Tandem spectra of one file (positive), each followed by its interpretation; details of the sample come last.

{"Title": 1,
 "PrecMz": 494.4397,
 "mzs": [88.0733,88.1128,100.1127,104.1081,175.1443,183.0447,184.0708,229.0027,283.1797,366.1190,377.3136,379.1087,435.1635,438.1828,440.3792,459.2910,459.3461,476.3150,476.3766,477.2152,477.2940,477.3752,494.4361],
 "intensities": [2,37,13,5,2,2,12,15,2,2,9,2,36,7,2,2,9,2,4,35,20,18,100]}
Small ions: 104.1081 C5H14NO+, 100.1127 C6H14N+, 88.1128 C5H14N+. Formula: undetermined. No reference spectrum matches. RT = 1.7 min

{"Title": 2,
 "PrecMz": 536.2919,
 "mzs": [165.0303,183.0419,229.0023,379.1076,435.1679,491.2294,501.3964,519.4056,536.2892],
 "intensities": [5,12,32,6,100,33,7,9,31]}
Tentative formulas, best first: C25H48NO7P2+ 0.46. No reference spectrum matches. RT = 1.8 min

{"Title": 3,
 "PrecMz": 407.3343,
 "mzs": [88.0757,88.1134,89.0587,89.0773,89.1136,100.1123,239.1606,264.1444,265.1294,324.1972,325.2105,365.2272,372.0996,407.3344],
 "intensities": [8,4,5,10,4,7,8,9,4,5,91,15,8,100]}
Small ions: 100.1123 C6H14N+, 89.0587 C4H9O2+, 88.0757 C4H10NO+. Formula: undetermined. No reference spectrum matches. RT = 1.8 min

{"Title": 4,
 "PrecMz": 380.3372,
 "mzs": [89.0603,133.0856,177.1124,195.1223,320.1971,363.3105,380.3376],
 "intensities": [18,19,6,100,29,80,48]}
[M+NH4]+ of C20H42O5; probably 3,6,9,12-Tetraoxatetracosan-1-ol, CCCCCCCCCCCCOCCOCCOCCOCCO or a near isomer. RT = 1.8 min.
Candidates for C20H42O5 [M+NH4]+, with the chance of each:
3,6,9,12-Tetraoxatetracosan-1-ol, CCCCCCCCCCCCOCCOCCOCCOCCO 0.78
2-[2-[2-[2-(3-methylundecoxy)ethoxy]ethoxy]ethoxy]ethanol, CCCCCCCCC(C)CCOCCOCCOCCOCCO 0.04
something else 0.18
Peak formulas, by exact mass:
m/z 195.1223 C8H19O5+
m/z 363.3105 C20H43O5+
m/z 380.3376 C20H46NO5+ precursor

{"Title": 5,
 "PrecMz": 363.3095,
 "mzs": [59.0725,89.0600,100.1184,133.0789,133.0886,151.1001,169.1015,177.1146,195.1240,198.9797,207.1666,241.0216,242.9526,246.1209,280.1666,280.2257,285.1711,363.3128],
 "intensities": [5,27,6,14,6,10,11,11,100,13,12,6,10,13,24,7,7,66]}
Ion formula C20H43O5+; adduct and structure open. RT = 1.7 min

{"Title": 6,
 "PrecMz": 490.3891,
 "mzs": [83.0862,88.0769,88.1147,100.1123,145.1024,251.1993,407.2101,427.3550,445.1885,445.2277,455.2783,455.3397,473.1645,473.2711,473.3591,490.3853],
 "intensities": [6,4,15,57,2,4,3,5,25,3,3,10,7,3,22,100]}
C30H52NO4+; most likely C30H51NO4 as [M+H]+. No structure assigned. This scan alone may not settle the call. RT = 1.7 min.
Peak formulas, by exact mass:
m/z 83.0862 C6H11+
m/z 100.1123 C6H14N+
m/z 251.1993 C16H27O2+
m/z 427.3550 C29H47O2+
m/z 473.3591 C30H49O4+
m/z 490.3853 C30H52NO4+ precursor

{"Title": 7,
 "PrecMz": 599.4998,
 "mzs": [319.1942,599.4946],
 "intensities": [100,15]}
Ion formula probably C34H67N2O6+. Another ion of the same compound would help confirm this. RT = 1.8 min

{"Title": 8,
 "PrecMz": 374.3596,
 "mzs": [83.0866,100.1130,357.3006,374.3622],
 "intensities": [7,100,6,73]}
Small ions: 100.1130 C6H14N+, 83.0866 C6H11+. Formula: undetermined. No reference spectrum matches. RT = 1.9 min

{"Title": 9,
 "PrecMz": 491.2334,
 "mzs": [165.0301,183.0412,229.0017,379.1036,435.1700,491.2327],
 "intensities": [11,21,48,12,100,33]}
Ion formula probably C23H41O7P2+. Class: Benzene and substituted derivatives. RT = 1.7 min.
Peak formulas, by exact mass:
m/z 165.0301 C5H10O4P+
m/z 229.0017 C5H11O6P2+
m/z 435.1700 C19H33O7P2+
m/z 491.2327 C23H41O7P2+ precursor

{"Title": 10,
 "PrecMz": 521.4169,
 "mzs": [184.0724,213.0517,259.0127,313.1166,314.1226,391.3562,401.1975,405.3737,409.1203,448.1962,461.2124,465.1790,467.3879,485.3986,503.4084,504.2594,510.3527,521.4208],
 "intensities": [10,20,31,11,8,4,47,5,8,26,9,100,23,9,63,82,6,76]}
Ion formula probably C32H57O5+. Some main peaks are unassigned, so the spectrum may be mixed. RT = 1.9 min

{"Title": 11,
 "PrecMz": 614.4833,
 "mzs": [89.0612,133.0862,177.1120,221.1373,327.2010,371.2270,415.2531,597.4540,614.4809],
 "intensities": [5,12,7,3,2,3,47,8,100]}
C31H68NO10+; most likely C31H64O10 as [M+NH4]+. No structure assigned. RT = 1.8 min.
Candidates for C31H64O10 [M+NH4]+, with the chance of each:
CCCCCCCCCCCCCOCCOCCOCCOCCOCCOCCOCCOCCOCCO 0.05
CCCCCCCC(CCCCC)OCCOCCOCCOCCOCCOCCOCCOCCOCCO 0.05
CCCCCCCCCCCC(C)OCCOCCOCCOCCOCCOCCOCCOCCOCCO (in silico) 0.03
something else 0.87
Peak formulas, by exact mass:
m/z 133.0862 C6H13O3+
m/z 177.1120 C8H17O4+
m/z 221.1373 C10H21O5+
m/z 327.2010 C14H31O8+
m/z 371.2270 C16H35O9+
m/z 415.2531 C18H39O10+
m/z 597.4540 C31H65O10+
m/z 614.4809 C31H68NO10+ precursor

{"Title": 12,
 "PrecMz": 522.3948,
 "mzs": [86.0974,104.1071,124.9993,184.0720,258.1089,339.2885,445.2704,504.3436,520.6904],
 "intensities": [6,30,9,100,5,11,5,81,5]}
A weak lead: LPC O-19:1, C27H56NO6P, [M+H]+. RT = 1.8 min.
Peak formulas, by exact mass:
m/z 86.0974 C5H12N+
m/z 104.1071 C5H14NO+
m/z 124.9993 C2H6O4P+
m/z 184.0720 C5H15NO4P+
m/z 258.1089 C8H21NO6P+
m/z 339.2885 C21H39O3+

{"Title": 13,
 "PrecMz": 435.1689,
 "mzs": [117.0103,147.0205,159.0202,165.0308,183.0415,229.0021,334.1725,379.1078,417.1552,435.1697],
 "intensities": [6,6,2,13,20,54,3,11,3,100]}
C19H33O7P2+; most likely C19H32O7P2 as [M+H]+. No structure assigned. RT = 1.8 min.
Candidates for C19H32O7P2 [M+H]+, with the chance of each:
CC(C)(C)c1ccc(OP2OCC(CO)(COP(O)O)CO2)c(C(C)(C)C)c1 (in silico) 0.18
something else 0.82
Peak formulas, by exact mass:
m/z 147.0205 C5H8O3P+
m/z 159.0202 C6H8O3P+
m/z 165.0308 C5H10O4P+
m/z 229.0021 C5H11O6P2+
m/z 379.1078 C15H25O7P2+
m/z 435.1697 C19H33O7P2+ precursor

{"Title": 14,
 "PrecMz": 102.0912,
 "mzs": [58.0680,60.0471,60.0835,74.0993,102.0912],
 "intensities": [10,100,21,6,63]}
Ion formula probably C5H12NO+. RT = 1.9 min

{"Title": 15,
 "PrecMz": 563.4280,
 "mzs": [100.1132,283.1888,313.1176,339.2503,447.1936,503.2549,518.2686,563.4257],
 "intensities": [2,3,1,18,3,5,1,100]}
Ion formula probably C32H60NaO6+. Another ion of the same compound would help confirm this. RT = 1.9 min

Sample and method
Run type: pooled QC
Method: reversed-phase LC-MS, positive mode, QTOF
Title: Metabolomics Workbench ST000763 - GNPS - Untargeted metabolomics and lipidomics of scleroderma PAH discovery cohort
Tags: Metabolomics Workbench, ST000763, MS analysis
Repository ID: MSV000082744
